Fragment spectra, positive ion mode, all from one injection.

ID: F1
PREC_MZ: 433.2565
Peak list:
	69.0339 / 7 C4H5O+
	107.0858 / 11 C8H11+
	119.0859 / 100 C9H11+
	120.0893 / 22
	129.0551 / 4 C6H9O3+
	135.0809 / 37 C9H11O+
	136.0844 / 7
	331.2249 / 11 C19H32NaO3+
	433.2571 / 35 C23H38NaO6+ (precursor)
$$$$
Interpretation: Ion C23H38NaO6+, likely [M+Na]+ of C23H38O6; structure open.

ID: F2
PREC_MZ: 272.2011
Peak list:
	69.0702 / 1 C5H9+
	81.0702 / 2 C6H9+
	83.0858 / 1 C6H11+
	90.9768 / 1
	95.0857 / 2 C7H11+
	174.1282 / 23 C12H16N+ loss of C6H10O
	175.1316 / 3
	199.1362 / 10 C14H17N+•
	214.1596 / 27 C15H20N+ loss of C3H6O
	215.1673 / 4 C15H21N+•
	226.2533 / 16
	227.2567 / 3
	256.2639 / 1
	272.2013 / 100 C18H26NO+ (precursor)
$$$$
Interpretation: Ion C18H26NO+, likely [M+H]+ of C18H25NO; structure open.

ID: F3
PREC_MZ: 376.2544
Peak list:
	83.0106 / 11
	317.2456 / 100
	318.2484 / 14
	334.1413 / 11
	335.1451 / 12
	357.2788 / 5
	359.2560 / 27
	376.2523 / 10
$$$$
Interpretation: Ion C21H36NaO4+, likely [M+Na]+ of C21H36O4; structure open. The selected precursor is its M+1 isotope peak.

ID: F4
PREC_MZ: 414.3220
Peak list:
	107.0859 / 4 C8H11+
	119.0859 / 100 C9H11+
	120.0892 / 6
	135.0809 / 7 C9H11O+
$$$$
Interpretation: Tentative composition C23H44NO5+.

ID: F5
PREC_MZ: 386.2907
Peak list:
	67.0547 / 23 C5H7+
	81.0338 / 100 C5H5O+
	81.0701 / 37 C6H9+
	95.0493 / 31 C6H7O+
	95.0857 / 29 C7H11+
	107.0494 / 23 C7H7O+
	121.0651 / 26 C8H9O+
	125.0965 / 27 C8H13O+
	131.0860 / 36 C10H11+
	173.1329 / 24 C13H17+
	191.1436 / 31 C13H19O+
	219.1383 / 27
	233.1541 / 22
	315.2323 / 50 C21H31O2+ loss of H9NO3
$$$$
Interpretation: Ion C21H40NO5+, likely [M+NH4]+ of C21H36O5; structure open.

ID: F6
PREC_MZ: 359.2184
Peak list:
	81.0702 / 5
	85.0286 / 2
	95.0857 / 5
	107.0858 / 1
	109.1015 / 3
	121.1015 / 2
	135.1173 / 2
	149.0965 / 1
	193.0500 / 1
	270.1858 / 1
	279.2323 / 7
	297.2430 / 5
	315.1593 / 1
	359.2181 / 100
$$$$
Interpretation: Small ions: 149.0965 C10H13O+, 135.1173 C10H15+, 121.1015 C9H13+, 109.1015 C8H13+, 107.0858 C8H11+, 95.0857 C7H11+, 85.0286 C4H5O2+, 81.0702 C6H9+.

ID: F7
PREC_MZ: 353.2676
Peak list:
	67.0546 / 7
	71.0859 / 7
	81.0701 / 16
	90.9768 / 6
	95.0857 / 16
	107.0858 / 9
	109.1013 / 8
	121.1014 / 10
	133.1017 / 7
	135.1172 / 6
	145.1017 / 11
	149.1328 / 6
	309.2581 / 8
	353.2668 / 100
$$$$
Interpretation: Small ions: 149.1328 C11H17+, 145.1017 C11H13+, 135.1172 C10H15+, 133.1017 C10H13+, 121.1014 C9H13+, 109.1013 C8H13+, 107.0858 C8H11+, 95.0857 C7H11+, 81.0701 C6H9+, 71.0859 C5H11+, 67.0546 C5H7+.

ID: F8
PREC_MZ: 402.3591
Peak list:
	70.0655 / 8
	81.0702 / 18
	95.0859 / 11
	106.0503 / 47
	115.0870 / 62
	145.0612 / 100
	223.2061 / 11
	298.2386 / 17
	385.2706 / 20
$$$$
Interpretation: Small ions: 145.0612 C5H9N2O3+, 115.0870 C5H11N2O+, 106.0503 C3H8NO3+, 95.0859 C7H11+, 81.0702 C6H9+, 70.0655 C4H8N+.
